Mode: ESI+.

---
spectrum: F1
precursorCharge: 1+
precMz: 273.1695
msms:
  232.928: 1000
  250.939: 753
  173.133: 556  # C13H17+
  204.934: 372
  84.960: 290
  209.154: 282  # C13H21O2+
  85.029: 271  # C4H5O2+
  81.070: 269  # C6H9+
  123.044: 257  # C7H7O2+
  95.086: 246  # C7H11+
  191.143: 213  # C13H19O+
  176.939: 197
  67.055: 178  # C5H7+
  255.159: 151  # C14H23O4+
  214.918: 147
  123.117: 142  # C9H15+
  237.149: 138  # C14H21O3+
  219.139: 138  # C14H19O2+
  251.087: 86
  201.127: 83  # C14H17O+
  179.034: 80
  120.057: 77
  149.133: 75  # C11H17+
  131.085: 74  # C10H11+
  222.944: 67
  208.955: 67
  107.086: 67  # C8H11+
  245.071: 63
  151.039: 62
  186.923: 54
  135.081: 53  # C9H11O+
  273.169: 49  # precursor
  158.927: 47
  255.065: 46
  105.071: 46  # C8H9+
  107.049: 45  # C7H7O+
Assignment: Ion C14H25O5+, likely [M+H]+ of C14H24O5; structure open. Retention time: 194 s.

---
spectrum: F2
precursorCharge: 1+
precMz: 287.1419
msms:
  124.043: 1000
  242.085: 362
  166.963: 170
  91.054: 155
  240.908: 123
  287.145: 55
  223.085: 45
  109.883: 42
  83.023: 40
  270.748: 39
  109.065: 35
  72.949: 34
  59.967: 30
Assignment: Precursor loses C2H7N to 242.085. Formula candidates: C13H23N2O3S+ 0.61. The first would be C13H22N2O3S as [M+H]+. Under C13H23N2O3S+: fragment formulas: 242.085 C11H16NO3S+, 124.043 C3H10NO2S+, 91.054 C7H7+, 83.023 C3H3N2O+. Retention time: 150 s.

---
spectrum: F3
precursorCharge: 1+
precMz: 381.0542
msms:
  363.044: 1000  # C19H11N2O4S+
  371.071: 851
  353.059: 604  # C18H13N2O4S+
  381.055: 310  # precursor
  335.051: 107
  208.040: 101
  317.038: 89
  323.056: 78
  348.940: 73
  336.897: 62
  114.891: 57
Assignment: Best ion formula, uncertain: C19H13N2O5S+. Retention time: 143 s.

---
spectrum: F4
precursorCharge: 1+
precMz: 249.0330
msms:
  120.045: 1000  # C7H6NO+
  249.034: 300  # precursor
  84.960: 63
  224.929: 50
  129.996: 45  # C4H4NO2S+
  115.075: 36
Assignment: Ion C11H9N2O3S+, likely [M+H]+ of C11H8N2O3S; structure open. Retention time: 225 s.
Structure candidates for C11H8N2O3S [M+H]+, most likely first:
  4-(1,3-thiazole-4-carbonylamino)benzoic acid, O=C(O)c1ccc(NC(=O)c2cscn2)cc1: 8%
  4-(1,3-thiazole-2-carbonylamino)benzoic acid, O=C(O)c1ccc(NC(=O)c2nccs2)cc1: 8%
  other: 84%

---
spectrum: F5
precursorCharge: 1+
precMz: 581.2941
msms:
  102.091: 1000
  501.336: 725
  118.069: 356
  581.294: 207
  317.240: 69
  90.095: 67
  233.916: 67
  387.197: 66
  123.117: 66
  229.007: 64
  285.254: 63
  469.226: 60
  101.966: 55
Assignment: Precursor loses SO3 to 501.336. By mass alone: 123.117 C9H15+, 102.091 C5H12NO+. Retention time: 146 s.

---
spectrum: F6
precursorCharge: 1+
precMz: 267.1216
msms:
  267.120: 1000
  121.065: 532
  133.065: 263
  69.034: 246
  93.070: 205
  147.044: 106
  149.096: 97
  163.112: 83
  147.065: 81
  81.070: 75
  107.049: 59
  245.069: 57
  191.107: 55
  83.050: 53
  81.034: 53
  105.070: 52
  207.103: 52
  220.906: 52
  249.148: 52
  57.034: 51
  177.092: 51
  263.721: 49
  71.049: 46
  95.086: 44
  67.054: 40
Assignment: Precursor loses C6H10O4 to 121.065. By mass alone: 163.112 C11H15O+, 149.096 C10H13O+, 121.065 C8H9O+, 105.070 C8H9+, 95.086 C7H11+, 93.070 C7H9+, 83.050 C5H7O+, 81.070 C6H9+, 81.034 C5H5O+, 71.049 C4H7O+, 69.034 C4H5O+, 67.054 C5H7+, 57.034 C3H5O+. Formula candidates: C14H19O5+ 0.36. Retention time: 198 s.

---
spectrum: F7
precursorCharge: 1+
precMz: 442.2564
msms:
  184.074: 1000  # C5H15NO4P+
  379.016: 906
  104.107: 884  # C5H14NO+
  442.256: 327  # precursor
  86.096: 241  # C5H12N+
  361.006: 180
  424.246: 66  # C19H39NO7P+
  140.068: 53
  397.028: 50
  299.057: 42
  317.067: 39
  328.128: 36
  83.100: 34
  102.091: 33
  125.000: 31
  162.091: 30
  80.029: 27
  60.082: 23
Assignment: A weak lead: LPC 11:0;O, C19H40NO8P, [M+H]+. Retention time: 207 s.

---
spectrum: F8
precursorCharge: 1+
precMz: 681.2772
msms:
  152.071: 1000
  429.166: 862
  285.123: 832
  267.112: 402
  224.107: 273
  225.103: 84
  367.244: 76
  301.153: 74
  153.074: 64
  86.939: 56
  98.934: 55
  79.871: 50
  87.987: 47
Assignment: By mass alone: 152.071 C8H10NO2+. Formula candidates: C37H42N2NaO9+ 0.20. Retention time: 185 s.

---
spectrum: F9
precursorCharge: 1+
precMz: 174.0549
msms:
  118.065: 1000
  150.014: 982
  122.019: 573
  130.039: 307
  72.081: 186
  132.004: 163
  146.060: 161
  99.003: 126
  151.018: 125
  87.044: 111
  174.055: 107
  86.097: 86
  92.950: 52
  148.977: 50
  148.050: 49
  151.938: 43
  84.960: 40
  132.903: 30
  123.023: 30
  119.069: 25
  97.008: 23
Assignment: Best ion formula, uncertain: C10H8NO2+. This spectrum alone may not be enough to confirm it. Much of the strong signal is not assigned to this ion. Retention time: 181 s.

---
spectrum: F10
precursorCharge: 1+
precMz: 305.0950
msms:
  305.095: 1000  # precursor
  259.089: 667  # C14H15N2OS+
  287.085: 510  # C15H15N2O2S+
  90.977: 327
  235.089: 75  # C12H15N2OS+
  144.981: 71
  158.996: 70
  85.029: 53  # C4H5O2+
  99.102: 41
Assignment: Ion C15H17N2O3S+, likely [M+H]+ of C15H16N2O3S; structure open. Retention time: 180 s.
Structure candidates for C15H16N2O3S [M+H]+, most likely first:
  COc1ccccc1Nc1nc(C2(C)CCC(=O)O2)cs1: 38%
  C=CCN1C(=O)C(CC(=O)O)SC1=Nc1ccc(C)cc1: 3%
  other: 59%

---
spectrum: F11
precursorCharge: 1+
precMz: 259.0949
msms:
  259.094: 1000  # precursor
  149.060: 354  # C9H9O2+
  121.065: 150  # C8H9O+
  213.970: 92
  172.942: 89
  190.952: 52
  165.055: 52  # C9H9O3+
  195.960: 36
  119.049: 32  # C8H7O+
  254.930: 32
  84.960: 27
  150.063: 25
  94.964: 22
  107.049: 22  # C7H7O+
  235.870: 20
  50.997: 16
Assignment: Best ion formula, uncertain: C13H16NaO4+. Retention time: 219 s.

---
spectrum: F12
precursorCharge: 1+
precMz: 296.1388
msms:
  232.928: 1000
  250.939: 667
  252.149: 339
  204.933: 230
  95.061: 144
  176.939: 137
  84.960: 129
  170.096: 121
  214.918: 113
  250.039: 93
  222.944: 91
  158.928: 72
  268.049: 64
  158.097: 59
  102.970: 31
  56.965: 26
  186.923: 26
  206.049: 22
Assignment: Precursor loses CO2 to 252.149. By mass alone: 170.096 C12H12N+, 158.097 C11H12N+, 95.061 C5H7N2+. Retention time: 190 s.

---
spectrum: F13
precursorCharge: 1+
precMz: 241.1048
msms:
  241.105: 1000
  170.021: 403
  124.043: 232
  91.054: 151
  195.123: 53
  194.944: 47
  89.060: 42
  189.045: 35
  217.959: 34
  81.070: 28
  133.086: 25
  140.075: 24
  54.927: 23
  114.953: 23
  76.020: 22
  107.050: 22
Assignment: Best ion formula, uncertain: C10H18NaO5+. Another ion of the same compound would help confirm this. Retention time: 154 s.

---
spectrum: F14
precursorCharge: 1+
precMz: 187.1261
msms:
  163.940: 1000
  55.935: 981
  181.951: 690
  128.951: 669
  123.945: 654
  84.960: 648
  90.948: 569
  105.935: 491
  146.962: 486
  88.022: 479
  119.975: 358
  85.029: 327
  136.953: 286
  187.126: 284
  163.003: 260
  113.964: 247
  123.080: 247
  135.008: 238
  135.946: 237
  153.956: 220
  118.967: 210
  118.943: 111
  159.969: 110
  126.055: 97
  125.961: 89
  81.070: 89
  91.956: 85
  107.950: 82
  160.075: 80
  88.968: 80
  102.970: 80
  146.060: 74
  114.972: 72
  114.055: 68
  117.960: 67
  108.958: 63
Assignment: Likely inorganic or metal-containing ion. A better scan would help confirm this. Retention time: 133 s.

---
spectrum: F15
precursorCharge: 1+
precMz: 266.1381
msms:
  165.127: 1000  # C11H17O+
  266.139: 459  # precursor
  191.107: 427  # C12H15O2+
  163.112: 234  # C11H15O+
  158.996: 203
  149.096: 143  # C10H13O+
  177.007: 105
  220.905: 103
  224.129: 93  # C12H18NO3+
  248.125: 82
  74.024: 80  # C2H4NO2+
  120.081: 75  # C8H10N+
  237.908: 74
  251.744: 71
  121.065: 68  # C8H9O+
  156.067: 57
  95.086: 56  # C7H11+
  84.960: 54
  71.050: 53  # C4H7O+
Assignment: Ion formula C14H20NO4+; adduct and structure open. A better scan would help confirm this. Retention time: 166 s.

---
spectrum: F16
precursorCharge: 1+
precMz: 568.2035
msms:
  233.081: 1000  # C13H13O4+
  189.092: 131  # C12H13O2+
  251.093: 131
  234.085: 76
  206.214: 70
  72.984: 59
  162.916: 55
  120.078: 54
Assignment: Ion C26H34NO13+, likely [M+NH4]+ of C26H30O13; structure open. Retention time: 179 s.
